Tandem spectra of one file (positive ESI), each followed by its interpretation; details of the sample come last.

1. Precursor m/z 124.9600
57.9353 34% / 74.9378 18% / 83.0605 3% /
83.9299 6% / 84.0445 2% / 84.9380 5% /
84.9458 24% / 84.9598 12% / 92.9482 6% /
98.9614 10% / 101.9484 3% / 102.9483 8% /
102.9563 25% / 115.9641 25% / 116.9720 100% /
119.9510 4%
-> Reads as inorganic or metal-containing ion. Retention time: 11.8 min.

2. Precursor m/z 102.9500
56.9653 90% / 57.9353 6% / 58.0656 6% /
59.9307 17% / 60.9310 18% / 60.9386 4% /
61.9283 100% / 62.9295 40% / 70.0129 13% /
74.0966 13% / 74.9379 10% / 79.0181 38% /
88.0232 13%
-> Reads as inorganic or metal-containing ion. Retention time: 11.9 min.

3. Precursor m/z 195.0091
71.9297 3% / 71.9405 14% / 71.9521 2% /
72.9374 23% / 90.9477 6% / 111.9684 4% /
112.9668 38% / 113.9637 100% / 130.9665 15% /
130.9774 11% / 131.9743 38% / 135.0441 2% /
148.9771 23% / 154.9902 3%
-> Reads as inorganic or metal-containing ion. Retention time: 11.9 min.

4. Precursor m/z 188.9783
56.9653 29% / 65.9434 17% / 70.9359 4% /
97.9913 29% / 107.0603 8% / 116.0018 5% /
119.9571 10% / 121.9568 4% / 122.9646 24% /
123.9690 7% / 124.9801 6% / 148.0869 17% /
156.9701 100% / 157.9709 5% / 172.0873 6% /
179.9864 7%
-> Reads as inorganic or metal-containing ion. Retention time: 11.9 min.

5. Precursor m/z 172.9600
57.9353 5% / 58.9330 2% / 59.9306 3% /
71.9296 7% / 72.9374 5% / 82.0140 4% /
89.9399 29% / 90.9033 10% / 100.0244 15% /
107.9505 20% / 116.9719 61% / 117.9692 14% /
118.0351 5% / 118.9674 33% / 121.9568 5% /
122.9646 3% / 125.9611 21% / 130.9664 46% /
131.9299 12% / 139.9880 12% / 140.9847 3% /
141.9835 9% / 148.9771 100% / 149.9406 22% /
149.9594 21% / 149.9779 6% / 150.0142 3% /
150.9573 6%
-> Reads as inorganic or metal-containing ion. Retention time: 11.9 min.

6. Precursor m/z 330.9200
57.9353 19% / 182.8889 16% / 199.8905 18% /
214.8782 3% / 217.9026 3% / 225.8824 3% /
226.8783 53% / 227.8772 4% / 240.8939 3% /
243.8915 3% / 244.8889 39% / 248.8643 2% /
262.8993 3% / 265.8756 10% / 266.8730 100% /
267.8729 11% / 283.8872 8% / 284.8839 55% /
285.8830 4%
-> Reads as inorganic or metal-containing ion. Retention time: 11.9 min.

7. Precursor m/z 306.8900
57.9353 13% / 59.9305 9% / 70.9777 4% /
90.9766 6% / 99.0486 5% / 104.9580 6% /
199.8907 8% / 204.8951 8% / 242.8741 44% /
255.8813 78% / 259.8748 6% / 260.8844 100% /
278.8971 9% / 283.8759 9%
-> Reads as inorganic or metal-containing ion. Retention time: 11.9 min.

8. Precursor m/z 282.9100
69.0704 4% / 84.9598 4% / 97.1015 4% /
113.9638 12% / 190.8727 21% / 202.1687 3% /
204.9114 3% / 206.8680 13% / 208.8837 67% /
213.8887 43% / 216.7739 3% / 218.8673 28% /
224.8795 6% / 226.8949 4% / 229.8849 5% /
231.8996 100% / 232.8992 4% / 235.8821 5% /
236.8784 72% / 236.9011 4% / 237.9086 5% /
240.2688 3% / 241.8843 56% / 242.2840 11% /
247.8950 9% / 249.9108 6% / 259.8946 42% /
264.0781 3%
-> Reads as inorganic or metal-containing ion. Retention time: 11.9 min.

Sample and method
MS platform: Q Exactive
Run type: blank
Method: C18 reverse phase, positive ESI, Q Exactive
Project: ABX 3D Mouse Plates 17-21
